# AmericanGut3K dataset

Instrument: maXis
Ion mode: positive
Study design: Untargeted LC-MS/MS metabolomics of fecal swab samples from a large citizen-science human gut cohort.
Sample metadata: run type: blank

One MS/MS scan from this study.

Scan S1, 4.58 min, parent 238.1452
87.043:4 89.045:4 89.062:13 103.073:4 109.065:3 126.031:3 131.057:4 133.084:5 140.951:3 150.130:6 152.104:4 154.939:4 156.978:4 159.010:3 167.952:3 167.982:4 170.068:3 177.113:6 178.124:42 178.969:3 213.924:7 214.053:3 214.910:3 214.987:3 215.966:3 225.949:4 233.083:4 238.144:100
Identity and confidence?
Tentative composition C13H20NO3+. A better scan would help confirm this.
